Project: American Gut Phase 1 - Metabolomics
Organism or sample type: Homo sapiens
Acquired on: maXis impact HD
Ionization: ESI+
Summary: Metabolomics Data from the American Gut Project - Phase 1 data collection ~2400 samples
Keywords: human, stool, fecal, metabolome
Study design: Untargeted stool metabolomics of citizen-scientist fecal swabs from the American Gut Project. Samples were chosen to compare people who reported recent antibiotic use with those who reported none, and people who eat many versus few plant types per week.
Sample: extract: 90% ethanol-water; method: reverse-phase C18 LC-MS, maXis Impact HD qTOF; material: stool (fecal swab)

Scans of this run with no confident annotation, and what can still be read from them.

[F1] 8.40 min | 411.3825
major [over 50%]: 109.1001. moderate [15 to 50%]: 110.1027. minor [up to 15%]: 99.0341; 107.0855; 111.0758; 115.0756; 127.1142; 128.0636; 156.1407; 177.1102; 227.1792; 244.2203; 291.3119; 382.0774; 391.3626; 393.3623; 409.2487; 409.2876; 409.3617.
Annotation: Ion C26H51O3+, likely [M+H]+ of C26H50O3; structure open. A better scan would help confirm this.
Peak assignments: 115.0756 C6H11O2+ | 109.1001 C8H13+ | 107.0855 C8H11+
Possible structures for C26H50O3 [M+H]+ (probability): 0.14 4-(oxolan-2-yl)butan-2-yl octadecanoate, CCCCCCCCCCCCCCCCCC(=O)OC(C)CCC1CCCO1 | 0.86 other

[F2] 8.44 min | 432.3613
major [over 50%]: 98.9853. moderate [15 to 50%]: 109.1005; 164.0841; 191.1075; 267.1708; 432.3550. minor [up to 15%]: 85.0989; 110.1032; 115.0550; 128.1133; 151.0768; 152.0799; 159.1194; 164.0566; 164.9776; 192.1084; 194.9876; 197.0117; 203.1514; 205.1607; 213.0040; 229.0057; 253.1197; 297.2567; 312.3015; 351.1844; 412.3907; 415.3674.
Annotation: Small ions: 115.0550 C9H7+, 109.1005 C8H13+. No confident formula. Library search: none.

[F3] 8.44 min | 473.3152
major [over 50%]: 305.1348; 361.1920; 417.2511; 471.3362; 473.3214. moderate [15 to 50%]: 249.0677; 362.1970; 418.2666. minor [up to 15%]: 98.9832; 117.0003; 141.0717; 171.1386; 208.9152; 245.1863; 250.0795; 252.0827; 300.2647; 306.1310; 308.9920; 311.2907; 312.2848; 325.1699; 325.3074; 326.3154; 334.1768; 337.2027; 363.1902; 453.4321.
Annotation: Losses from the precursor: C4H8 to 417.2511. Small ions: 171.1386 C10H19O2+. No confident formula. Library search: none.

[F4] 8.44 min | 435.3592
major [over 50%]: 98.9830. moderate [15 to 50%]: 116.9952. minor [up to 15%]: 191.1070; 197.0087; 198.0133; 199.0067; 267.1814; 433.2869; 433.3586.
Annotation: Tentative composition C24H52O4P+.
Peak assignments: 98.9830 H4O4P+
Possible structures for C24H51O4P [M+H]+ (probability): 0.26 Tris(2-ethylhexyl)phosphate, CCCCC(CC)COP(=O)(OCC(CC)CCCC)OCC(CC)CCCC | 0.74 other

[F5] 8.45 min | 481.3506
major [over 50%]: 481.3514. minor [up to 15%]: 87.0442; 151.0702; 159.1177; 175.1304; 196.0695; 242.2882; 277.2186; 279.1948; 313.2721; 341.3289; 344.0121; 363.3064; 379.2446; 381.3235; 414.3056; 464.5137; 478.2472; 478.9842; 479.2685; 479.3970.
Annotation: Tentative composition C26H50NaO6+. This ion alone may not settle the call.

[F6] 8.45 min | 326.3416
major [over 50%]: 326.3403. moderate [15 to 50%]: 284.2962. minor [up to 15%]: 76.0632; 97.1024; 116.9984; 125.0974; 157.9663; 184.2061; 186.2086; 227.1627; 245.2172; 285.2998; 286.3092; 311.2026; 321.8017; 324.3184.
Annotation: Composition C21H44NO+; not identified further. A better scan would help confirm this.

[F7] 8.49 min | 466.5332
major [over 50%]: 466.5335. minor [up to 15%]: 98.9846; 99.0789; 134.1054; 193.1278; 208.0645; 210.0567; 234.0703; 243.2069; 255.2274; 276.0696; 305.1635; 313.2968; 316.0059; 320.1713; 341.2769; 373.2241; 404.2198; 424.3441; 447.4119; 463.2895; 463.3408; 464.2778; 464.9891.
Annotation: Tentative composition C32H68N+. A better scan would help confirm this.

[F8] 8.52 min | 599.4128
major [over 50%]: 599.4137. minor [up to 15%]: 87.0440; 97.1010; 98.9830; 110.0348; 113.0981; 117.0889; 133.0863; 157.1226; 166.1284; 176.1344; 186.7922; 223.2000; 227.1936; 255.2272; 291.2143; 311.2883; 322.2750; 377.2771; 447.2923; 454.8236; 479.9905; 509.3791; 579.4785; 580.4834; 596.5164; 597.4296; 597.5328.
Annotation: Tentative composition C33H59O9+. A better scan would help confirm this.

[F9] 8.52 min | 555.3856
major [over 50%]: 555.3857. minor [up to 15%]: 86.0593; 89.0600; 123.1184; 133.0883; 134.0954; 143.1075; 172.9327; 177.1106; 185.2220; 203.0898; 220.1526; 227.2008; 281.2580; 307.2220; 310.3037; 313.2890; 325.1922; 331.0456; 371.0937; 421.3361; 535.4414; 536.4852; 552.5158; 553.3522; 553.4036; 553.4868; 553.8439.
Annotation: Small ions: 134.0954 C9H12N+, 89.0600 C4H9O2+, 86.0593 C4H8NO+. No confident formula. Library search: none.

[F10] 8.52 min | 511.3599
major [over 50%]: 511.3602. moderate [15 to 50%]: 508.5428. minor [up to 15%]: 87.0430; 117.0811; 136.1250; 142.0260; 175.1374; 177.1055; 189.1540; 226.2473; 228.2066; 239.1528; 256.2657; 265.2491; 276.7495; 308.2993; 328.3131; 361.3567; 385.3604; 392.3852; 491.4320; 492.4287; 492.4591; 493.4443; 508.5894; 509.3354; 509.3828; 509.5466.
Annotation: Tentative composition C27H52NaO7+. This ion alone may not settle the call.

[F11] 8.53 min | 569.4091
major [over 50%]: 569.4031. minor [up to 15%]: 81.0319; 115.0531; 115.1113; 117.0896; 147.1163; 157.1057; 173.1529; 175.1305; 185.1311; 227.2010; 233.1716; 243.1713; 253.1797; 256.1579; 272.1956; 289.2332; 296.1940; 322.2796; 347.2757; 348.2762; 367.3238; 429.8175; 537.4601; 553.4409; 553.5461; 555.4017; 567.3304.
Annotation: Small ions: 147.1163 C11H15+, 115.0531 C9H7+. No confident formula. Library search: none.

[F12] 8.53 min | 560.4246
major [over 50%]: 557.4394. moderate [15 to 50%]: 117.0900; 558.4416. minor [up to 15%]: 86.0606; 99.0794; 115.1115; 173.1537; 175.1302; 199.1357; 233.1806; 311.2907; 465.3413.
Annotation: Small ions: 173.1537 C10H21O2+, 86.0606 C4H8NO+. No confident formula. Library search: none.

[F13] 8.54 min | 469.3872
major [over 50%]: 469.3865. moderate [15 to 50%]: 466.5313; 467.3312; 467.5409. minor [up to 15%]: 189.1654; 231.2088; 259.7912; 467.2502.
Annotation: Tentative composition C26H54NaO5+. This ion alone may not settle the call.

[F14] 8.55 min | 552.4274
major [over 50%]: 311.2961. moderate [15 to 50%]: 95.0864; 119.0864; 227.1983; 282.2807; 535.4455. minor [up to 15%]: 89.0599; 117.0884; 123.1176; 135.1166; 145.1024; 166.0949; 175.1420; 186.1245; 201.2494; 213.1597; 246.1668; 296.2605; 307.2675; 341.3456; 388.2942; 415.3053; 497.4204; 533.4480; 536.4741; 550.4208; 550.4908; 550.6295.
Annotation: Tentative composition C32H58NO6+.

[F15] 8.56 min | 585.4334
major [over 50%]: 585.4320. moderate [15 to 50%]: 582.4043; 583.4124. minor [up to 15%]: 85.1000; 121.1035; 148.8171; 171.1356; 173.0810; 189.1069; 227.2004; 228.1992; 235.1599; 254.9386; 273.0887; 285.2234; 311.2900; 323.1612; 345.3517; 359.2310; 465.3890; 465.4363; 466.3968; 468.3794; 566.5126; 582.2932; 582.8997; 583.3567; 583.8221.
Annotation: Tentative composition C31H62NaO8+. A better scan would help confirm this.
